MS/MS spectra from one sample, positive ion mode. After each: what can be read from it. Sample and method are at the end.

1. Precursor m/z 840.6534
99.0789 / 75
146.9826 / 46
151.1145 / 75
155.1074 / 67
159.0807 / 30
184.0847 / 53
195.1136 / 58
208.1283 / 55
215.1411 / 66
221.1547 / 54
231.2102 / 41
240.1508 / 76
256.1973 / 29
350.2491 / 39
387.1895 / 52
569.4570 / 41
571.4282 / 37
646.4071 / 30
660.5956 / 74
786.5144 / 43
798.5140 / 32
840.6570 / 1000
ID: By mass alone: 155.1074 C9H15O2+. Elutes at 12.8 min.

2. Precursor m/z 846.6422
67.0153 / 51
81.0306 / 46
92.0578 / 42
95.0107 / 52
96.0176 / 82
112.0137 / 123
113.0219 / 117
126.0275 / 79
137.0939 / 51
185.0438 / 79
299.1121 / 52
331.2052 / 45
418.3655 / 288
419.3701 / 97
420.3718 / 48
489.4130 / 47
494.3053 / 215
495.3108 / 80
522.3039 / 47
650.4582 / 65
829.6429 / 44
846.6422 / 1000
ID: No annotation. Elutes at 12.8 min.

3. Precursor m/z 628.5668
57.0691 / 330 "C4H9+"
67.0528 / 139
69.0706 / 150 "C5H9+"
71.0844 / 189
74.0596 / 741
75.0629 / 302
91.0550 / 154 "C7H7+"
107.0837 / 254
117.0688 / 240
121.1012 / 238 "C9H13+"
131.0832 / 323
133.1007 / 214 "C10H13+"
145.1013 / 138 "C11H13+"
148.1203 / 212
178.1231 / 219 "C11H16NO+"
181.0995 / 163
182.1169 / 248 "C10H16NO2+"
216.1450 / 182
346.2663 / 221
358.2751 / 1000 "C23H36NO2+"
359.2747 / 474
611.5635 / 169 "C41H73NO2+•"
ID: Ion formula probably C41H74NO3+. Elutes at 12.8 min.

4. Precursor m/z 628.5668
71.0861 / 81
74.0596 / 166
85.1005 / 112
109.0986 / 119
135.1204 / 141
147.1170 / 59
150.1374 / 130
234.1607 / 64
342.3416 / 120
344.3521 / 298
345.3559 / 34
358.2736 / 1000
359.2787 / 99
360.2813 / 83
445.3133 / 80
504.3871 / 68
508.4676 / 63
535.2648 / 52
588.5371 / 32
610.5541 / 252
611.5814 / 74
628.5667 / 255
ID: Precursor loses H2O to 610.5541. Ranked ion formulas (unconfirmed): C41H74NO3+ 0.95. The first would be C41H73NO3 as [M+H]+. Under C41H74NO3+: fragment formulas: 610.5541 C41H72NO2+, 358.2736 C23H36NO2+, 344.3521 C21H46NO2+, 147.1170 C11H15+, 85.1005 C6H13+, 74.0596 C3H8NO+, 71.0861 C5H11+. Elutes at 12.8 min.

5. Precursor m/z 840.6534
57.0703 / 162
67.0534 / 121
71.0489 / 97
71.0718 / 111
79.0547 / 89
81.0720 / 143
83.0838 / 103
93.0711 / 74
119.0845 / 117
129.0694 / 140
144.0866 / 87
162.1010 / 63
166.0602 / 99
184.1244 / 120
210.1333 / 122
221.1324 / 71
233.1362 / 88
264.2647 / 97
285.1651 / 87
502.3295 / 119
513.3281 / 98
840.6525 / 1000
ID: By mass alone: 129.0694 C10H9+, 79.0547 C6H7+, 67.0534 C5H7+, 57.0703 C4H9+. Elutes at 12.8 min.

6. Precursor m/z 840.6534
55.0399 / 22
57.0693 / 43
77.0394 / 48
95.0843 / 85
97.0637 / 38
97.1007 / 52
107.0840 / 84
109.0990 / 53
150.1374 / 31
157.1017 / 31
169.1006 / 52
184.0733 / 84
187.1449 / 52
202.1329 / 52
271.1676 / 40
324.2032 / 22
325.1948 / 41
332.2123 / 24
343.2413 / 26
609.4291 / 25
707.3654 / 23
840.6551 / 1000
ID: By mass alone: 169.1006 C13H13+, 157.1017 C12H13+, 97.1007 C7H13+, 77.0394 C6H5+, 57.0693 C4H9+. Elutes at 12.8 min.

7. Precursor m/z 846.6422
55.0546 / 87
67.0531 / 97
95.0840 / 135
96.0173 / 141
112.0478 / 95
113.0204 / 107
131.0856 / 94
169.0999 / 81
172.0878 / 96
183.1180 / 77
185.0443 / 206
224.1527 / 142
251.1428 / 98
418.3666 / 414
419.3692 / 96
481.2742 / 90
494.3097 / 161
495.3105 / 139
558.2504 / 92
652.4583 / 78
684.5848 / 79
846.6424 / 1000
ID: By mass alone: 131.0856 C10H11+, 55.0546 C4H7+. Elutes at 12.9 min.

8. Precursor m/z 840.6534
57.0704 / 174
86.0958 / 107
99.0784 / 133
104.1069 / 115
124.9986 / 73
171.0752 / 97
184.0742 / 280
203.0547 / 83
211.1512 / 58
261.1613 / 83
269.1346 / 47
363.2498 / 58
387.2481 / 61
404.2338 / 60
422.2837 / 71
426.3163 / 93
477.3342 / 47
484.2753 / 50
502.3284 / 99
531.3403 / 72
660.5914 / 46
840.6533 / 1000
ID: Precursor loses C6H12O6 to 660.5914. By mass alone: 104.1069 C5H14NO+, 86.0958 C5H12N+, 57.0704 C4H9+. Possible markers: 104.1069 (choline). Elutes at 12.8 min.

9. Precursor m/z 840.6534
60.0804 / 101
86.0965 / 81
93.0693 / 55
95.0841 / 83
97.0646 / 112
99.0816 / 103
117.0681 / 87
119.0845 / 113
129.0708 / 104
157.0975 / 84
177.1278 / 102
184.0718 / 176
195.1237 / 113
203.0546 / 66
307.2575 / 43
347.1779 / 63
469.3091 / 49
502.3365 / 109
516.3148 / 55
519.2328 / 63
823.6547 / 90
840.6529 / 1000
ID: By mass alone: 93.0693 C7H9+, 86.0965 C5H12N+, 60.0804 C3H10N+. Elutes at 12.8 min.

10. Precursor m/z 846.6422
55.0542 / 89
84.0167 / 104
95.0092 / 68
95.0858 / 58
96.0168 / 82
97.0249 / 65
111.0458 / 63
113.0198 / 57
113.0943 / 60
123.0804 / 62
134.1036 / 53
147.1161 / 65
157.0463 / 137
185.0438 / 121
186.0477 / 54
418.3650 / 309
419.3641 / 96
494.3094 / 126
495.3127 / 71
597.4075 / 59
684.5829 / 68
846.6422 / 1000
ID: By mass alone: 147.1161 C11H15+, 123.0804 C8H11O+, 95.0858 C7H11+, 55.0542 C4H7+. Elutes at 12.8 min.

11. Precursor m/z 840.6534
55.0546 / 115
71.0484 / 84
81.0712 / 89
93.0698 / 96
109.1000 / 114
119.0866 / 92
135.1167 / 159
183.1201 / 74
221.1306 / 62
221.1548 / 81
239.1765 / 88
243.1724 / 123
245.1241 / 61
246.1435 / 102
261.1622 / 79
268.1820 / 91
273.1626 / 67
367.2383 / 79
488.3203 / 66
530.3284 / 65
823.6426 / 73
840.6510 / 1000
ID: By mass alone: 135.1167 C10H15+, 93.0698 C7H9+, 55.0546 C4H7+. Elutes at 12.8 min.

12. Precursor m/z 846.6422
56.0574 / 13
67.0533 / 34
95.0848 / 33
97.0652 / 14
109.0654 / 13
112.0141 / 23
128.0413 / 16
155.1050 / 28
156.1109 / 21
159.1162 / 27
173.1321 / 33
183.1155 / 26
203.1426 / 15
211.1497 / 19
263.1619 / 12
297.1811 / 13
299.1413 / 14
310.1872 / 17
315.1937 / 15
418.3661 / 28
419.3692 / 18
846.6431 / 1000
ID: By mass alone: 173.1321 C13H17+, 159.1162 C12H15+, 109.0654 C7H9O+, 97.0652 C6H9O+, 95.0848 C7H11+, 67.0533 C5H7+. Elutes at 12.9 min.

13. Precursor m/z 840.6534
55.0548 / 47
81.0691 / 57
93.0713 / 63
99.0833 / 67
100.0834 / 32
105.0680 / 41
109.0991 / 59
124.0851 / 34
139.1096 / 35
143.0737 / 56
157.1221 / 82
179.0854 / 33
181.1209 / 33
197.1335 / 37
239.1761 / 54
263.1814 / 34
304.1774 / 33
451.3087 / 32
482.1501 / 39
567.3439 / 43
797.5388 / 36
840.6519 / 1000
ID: By mass alone: 81.0691 C6H9+, 55.0548 C4H7+. Elutes at 12.8 min.

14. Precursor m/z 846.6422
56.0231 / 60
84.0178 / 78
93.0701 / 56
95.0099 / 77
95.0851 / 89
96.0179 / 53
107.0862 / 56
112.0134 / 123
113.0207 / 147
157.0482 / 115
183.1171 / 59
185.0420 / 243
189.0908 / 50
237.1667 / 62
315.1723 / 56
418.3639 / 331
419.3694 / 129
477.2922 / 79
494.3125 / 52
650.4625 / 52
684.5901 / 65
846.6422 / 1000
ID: Precursor loses C6H10O5 to 684.5901. By mass alone: 107.0862 C8H11+, 95.0851 C7H11+, 93.0701 C7H9+. Elutes at 12.8 min.

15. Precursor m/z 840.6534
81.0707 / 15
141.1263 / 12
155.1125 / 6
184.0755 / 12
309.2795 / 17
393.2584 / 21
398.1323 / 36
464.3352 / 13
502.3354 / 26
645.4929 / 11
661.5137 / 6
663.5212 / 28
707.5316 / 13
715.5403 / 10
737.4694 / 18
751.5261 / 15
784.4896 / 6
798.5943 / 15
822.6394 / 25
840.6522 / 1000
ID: Precursor loses H2O to 822.6394. By mass alone: 81.0707 C6H9+. Elutes at 12.8 min.

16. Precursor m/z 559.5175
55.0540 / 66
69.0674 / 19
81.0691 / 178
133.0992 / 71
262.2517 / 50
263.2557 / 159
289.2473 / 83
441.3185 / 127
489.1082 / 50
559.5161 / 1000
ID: The ion is C34H68N2NaO2+. This ion alone may not settle the call. Elutes at 12.8 min.

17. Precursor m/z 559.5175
96.0902 / 192
131.0840 / 109
135.1160 / 117 "C10H15+"
376.2207 / 59
432.3701 / 66
559.5170 / 1000 "C34H68N2NaO2+ (precursor)"
ID: Ion formula probably C34H68N2NaO2+. This ion alone may not settle the call. Elutes at 12.8 min.

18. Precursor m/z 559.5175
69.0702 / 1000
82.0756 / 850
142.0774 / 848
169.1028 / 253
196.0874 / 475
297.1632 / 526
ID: The ion is C34H68N2NaO2+. This ion alone may not settle the call. Elutes at 12.8 min.

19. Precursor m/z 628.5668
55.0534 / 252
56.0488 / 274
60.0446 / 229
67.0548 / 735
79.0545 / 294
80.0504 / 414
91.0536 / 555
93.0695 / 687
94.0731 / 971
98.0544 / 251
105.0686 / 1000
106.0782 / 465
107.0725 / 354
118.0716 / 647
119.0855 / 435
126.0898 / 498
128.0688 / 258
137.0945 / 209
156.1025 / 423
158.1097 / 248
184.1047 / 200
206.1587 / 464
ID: By mass alone: 156.1025 C8H14NO2+, 119.0855 C9H11+, 93.0695 C7H9+, 91.0536 C7H7+, 79.0545 C6H7+, 67.0548 C5H7+, 60.0446 C2H6NO+, 56.0488 C3H6N+, 55.0534 C4H7+. Possible markers: 91.0536 (benzyl or tropylium). Elutes at 12.8 min.

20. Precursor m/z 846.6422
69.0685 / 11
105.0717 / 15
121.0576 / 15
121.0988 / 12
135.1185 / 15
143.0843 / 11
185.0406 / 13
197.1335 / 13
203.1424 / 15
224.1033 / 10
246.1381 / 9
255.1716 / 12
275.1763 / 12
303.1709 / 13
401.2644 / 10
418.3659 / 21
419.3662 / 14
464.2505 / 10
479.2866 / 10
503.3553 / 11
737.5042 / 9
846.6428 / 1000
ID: No confident match or formula. Elutes at 12.8 min.

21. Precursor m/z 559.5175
139.1474 / 143 "C10H19+"
250.2540 / 106 "C17H32N+"
262.2524 / 189 "C18H32N+"
262.8598 / 10
263.2570 / 88
278.1829 / 74
516.4061 / 61
559.5173 / 1000 "C34H68N2NaO2+ (precursor)"
ID: Tentatively N-[2-(hexadecanoylamino)ethyl]hexadecanamide, CCCCCCCCCCCCCCCC(=O)NCCNC(=O)CCCCCCCCCCCCCCC or a related isomer (C34H68N2O2, [M+Na]+). Class: Fatty Acyls. This ion alone may not settle the call. Elutes at 12.8 min.

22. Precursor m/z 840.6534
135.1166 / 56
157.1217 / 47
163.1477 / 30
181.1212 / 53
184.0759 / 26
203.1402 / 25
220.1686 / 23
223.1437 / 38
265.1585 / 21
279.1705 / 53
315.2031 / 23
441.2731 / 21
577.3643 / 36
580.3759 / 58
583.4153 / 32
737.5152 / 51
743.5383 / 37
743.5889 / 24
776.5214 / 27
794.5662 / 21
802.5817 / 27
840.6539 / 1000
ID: By mass alone: 163.1477 C12H19+, 135.1166 C10H15+. Elutes at 12.8 min.

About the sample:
Source: Tunicata
Acquired on: 6545 Q-TOF LC/MS
Preparation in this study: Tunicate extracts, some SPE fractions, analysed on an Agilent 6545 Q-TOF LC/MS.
Method: Agilent 6545 Q-TOF LC/MS
Material: tunicate
Study: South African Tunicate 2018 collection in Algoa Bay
